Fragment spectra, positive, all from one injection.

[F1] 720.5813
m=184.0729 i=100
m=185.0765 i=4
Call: Likely the lipid PC O-32:1 (C40H80NO7P, [M+H]+). What was isolated is the M+2 isotope of that ion.

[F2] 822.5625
m=68.9765 i=13
m=93.8793 i=13
m=98.8653 i=13
m=129.9336 i=15
m=184.0730 i=100 "C5H15NO4P+"
m=637.5513 i=37
Call: C46H81NO9P+; most likely C46H80NO9P as [M+H]+. No structure assigned. Likely class: Glycerophospholipids.

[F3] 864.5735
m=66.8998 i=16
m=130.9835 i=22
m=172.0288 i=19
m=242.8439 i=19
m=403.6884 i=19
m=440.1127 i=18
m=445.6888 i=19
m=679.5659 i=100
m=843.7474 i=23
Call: Best ion formula, uncertain: C46H84NNaO10P+. Another ion of the same compound would help confirm this.

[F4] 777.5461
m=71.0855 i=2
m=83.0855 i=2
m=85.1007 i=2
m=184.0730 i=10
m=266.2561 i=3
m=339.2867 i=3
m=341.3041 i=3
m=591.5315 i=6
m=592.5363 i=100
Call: Composition C41H79NO10P+; not identified further. What was isolated is the M+1 isotope of that ion.

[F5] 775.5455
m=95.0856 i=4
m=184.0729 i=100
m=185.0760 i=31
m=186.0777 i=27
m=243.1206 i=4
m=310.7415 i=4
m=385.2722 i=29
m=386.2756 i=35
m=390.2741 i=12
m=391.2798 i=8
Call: Composition C45H77NO7P+; not identified further. Likely class: Glycerophospholipids. What was isolated is the M+1 isotope of that ion.

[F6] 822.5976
m=62.0657 i=3
m=91.9814 i=4
m=167.8824 i=4
m=171.0776 i=4
m=184.0728 i=100 "C5H15NO4P+"
m=256.2618 i=4 "C16H34NO+"
m=822.5994 i=6 "C47H85NO8P+ precursor"
Call: Best ion formula, uncertain: C47H85NO8P+.

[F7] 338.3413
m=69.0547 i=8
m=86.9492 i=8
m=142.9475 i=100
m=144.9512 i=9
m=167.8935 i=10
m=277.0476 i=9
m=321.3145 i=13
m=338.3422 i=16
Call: Best ion formula, uncertain: C22H44NO+. Much of the strong signal is not assigned to this ion.

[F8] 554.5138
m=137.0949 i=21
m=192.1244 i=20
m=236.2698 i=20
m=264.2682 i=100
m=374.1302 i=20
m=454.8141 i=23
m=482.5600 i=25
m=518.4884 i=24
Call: Tentatively the lipid Cer 34:1;O3 (C34H67NO4, [M+H]+).

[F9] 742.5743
m=184.0729 i=100 "C5H15NO4P+"
m=601.5173 i=11 "C39H69O4+"
m=742.5728 i=6 "C42H81NO7P+ precursor"
Call: C42H81NO7P+; most likely C42H80NO7P as [M+H]+. No structure assigned. Likely class: Glycerophospholipids.

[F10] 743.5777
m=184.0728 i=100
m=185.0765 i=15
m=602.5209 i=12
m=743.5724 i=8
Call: Likely the lipid PC O-34:3 (C42H80NO7P, [M+H]+). What was isolated is the M+1 isotope of that ion.

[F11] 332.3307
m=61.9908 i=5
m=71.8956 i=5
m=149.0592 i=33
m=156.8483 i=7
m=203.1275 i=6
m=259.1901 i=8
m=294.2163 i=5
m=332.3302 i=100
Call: Best ion formula, uncertain: C23H42N+. A better scan would help confirm this.

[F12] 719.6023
m=184.0729 i=100 "C5H15NO4P+"
m=185.0763 i=13
Call: C40H84N2O6P+; most likely C40H83N2O6P as [M+H]+. No structure assigned. Likely class: Sphingolipids.

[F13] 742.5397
m=184.0728 i=100 "C5H15NO4P+"
m=601.5179 i=5 "C39H69O4+"
Call: Best ion formula, uncertain: C41H77NO8P+. Likely class: Glycerophospholipids.

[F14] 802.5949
m=56.9980 i=12
m=76.9173 i=15
m=180.8761 i=16
m=184.0725 i=100 "C5H15NO4P+"
m=207.7868 i=15
m=321.9808 i=15
m=360.3978 i=16
m=617.5463 i=64 "C40H73O4+"
m=802.5894 i=20 "C44H85NO9P+ precursor"
Call: C44H85NO9P+; most likely C44H84NO9P as [M+H]+. No structure assigned. Likely class: Glycerophospholipids.

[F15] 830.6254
m=105.1384 i=14
m=184.0726 i=100 "C5H15NO4P+"
m=190.0391 i=20
m=243.8446 i=19
m=284.8090 i=17
m=524.0973 i=20
m=597.7548 i=20
m=666.3199 i=26
Call: Likely the lipid PC 38:2;O (C46H88NO9P, [M+H]+).

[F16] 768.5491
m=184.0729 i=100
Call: Best ion formula, uncertain: C43H77NO8P+. What was isolated is the M+2 isotope of that ion.

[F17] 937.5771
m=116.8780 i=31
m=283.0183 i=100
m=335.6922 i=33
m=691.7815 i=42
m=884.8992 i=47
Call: Likely the lipid PI 40:4 (C49H87O13P, [M+Na]+). Much of the strong signal is not assigned to this ion.

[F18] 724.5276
m=81.0697 i=7 "C6H9+"
m=95.0852 i=7 "C7H11+"
m=107.0852 i=5 "C8H11+"
m=119.0852 i=7 "C9H11+"
m=121.1008 i=6 "C9H13+"
m=203.1787 i=11 "C15H23+"
m=279.2672 i=8 "C19H35O+"
m=361.2724 i=100 "C23H37O3+"
m=364.2598 i=39 "C18H39NO4P+"
m=583.5067 i=9 "C39H67O3+"
Call: Tentatively the lipid PE O-36:5 (C41H74NO7P, [M+H]+).

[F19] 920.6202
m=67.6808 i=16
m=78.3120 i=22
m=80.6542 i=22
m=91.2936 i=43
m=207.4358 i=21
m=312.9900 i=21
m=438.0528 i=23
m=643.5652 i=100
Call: Likely the lipid PI 39:3 (C48H87O13P, [M+NH4]+).

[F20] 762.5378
m=79.0546 i=2
m=177.9533 i=2
m=184.0729 i=100 "C5H15NO4P+"
m=185.0762 i=24
m=186.0774 i=10
m=378.2764 i=3
m=385.2723 i=16 "C25H37O3+"
m=387.6900 i=3
Call: Best ion formula, uncertain: C44H77NO7P+. Likely class: Glycerophospholipids.

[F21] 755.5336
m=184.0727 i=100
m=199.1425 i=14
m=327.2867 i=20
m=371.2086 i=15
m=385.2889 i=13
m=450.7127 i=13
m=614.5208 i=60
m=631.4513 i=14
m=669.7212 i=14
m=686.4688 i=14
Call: Best ion formula, uncertain: C41H76N2O8P+.

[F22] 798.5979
m=184.0730 i=100 "C5H15NO4P+"
m=473.3874 i=2
m=795.9531 i=2
m=798.5954 i=7 "C45H85NO8P+ precursor"
Call: Best ion formula, uncertain: C45H85NO8P+. Likely class: Glycerophospholipids.

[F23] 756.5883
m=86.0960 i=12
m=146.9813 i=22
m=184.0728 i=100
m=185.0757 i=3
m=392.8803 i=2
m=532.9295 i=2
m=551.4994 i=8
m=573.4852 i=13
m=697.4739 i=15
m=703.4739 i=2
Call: Tentative formulas, best first: C41H84NNaO7P+, score 0.46.

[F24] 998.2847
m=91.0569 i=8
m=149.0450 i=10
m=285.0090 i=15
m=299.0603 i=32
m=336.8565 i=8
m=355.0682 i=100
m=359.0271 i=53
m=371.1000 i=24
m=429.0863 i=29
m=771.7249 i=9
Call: Reads as siloxane background ion.

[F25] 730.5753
m=184.0728 i=100 "C5H15NO4P+"
m=589.5197 i=7 "C38H69O4+"
m=730.5743 i=7 "C41H81NO7P+ precursor"
Call: Best ion formula, uncertain: C41H81NO7P+.

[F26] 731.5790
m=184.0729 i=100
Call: Best ion formula, uncertain: C41H81NO7P+.

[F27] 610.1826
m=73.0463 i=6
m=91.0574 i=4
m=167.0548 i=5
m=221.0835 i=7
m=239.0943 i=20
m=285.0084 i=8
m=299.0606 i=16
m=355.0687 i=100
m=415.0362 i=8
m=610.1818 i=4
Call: Reads as siloxane background ion.

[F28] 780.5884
m=71.9942 i=5
m=96.0971 i=5
m=176.1343 i=5
m=184.0728 i=100 "C5H15NO4P+"
m=205.0977 i=5 "C9H18O3P+"
m=293.7859 i=5
m=339.9951 i=6
m=410.0256 i=6
m=469.9646 i=6
m=764.3137 i=6
Call: Best ion formula, uncertain: C45H83NO7P+. Likely class: Glycerophospholipids.

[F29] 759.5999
m=184.0728 i=100 "C5H15NO4P+"
m=667.3160 i=2
m=721.3102 i=2
Call: Best ion formula, uncertain: C42H84N2O7P+.

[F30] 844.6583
m=68.8880 i=11
m=86.1134 i=11
m=110.9051 i=10
m=181.1407 i=11
m=184.0732 i=100 "C5H15NO4P+"
m=274.2836 i=13
m=288.7540 i=13
m=338.8336 i=12
m=632.7041 i=13
m=786.5867 i=21 "C48H83O6P+•"
Call: Best ion formula, uncertain: C51H91NO6P+.

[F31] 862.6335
m=63.0839 i=4
m=184.0730 i=100 "C5H15NO4P+"
m=696.4841 i=5
Call: C50H89NO8P+; most likely C50H88NO8P as [M+H]+. No structure assigned. Likely class: Glycerophospholipids.

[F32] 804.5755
m=95.0860 i=9 "C7H11+"
m=102.0549 i=9 "C4H8NO2+"
m=184.0728 i=100 "C5H15NO4P+"
m=247.1449 i=10 "C12H24O3P+"
m=307.2193 i=9
m=396.1781 i=11
m=551.5148 i=10
m=605.5499 i=92 "C39H73O4+"
m=636.2691 i=11
m=680.9111 i=11
Call: C43H83NO10P+; most likely C43H82NO10P as [M+H]+. No structure assigned. Likely class: Glycerophospholipids.
Structure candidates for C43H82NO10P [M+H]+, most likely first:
  CCCCCCCCC=CCCCCCCCC(=O)OC(COC(=O)CCCCCCCCCCCCCCCCC)COP(=O)(O)OCCNCC(=O)O (0.30)
  PT(18:0/18:1(9Z)), CCCCCCCCC=CCCCCCCCC(=O)OC(COC(=O)CCCCCCCCCCCCCCCCC)COP(=O)(O)OC(C)C(N)C(=O)O (0.11)
  CCCCCCCCC=CCCCCCCCC(=O)OC(COC(=O)CCCCCCCCCCCCCCCCC)COP(=O)(O)OCC(NC)C(=O)O (0.06)
  something else (0.53)

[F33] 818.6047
m=184.0729 i=100 "C5H15NO4P+"
m=818.5985 i=6 "C48H85NO7P+ precursor"
Call: Likely the lipid PC O-40:7 (C48H84NO7P, [M+H]+).

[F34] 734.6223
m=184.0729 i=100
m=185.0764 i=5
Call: [M+H]+ of SM 36:0;O2, C41H85N2O6P. What was isolated is the M+1 isotope of that ion.

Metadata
Organism: Homo sapiens
MS platform: Thermo Q Exactive Orbitrap
Run details: strain: CWR22res; material: prostate cancer cells; genotype: empty vector control; extract: butanol-methanol 1:1; condition: CWR22res_EV; chromatography: Reversed phase; Acquity CSH C18 (100 x 2.1mm, 1.7um)
Study: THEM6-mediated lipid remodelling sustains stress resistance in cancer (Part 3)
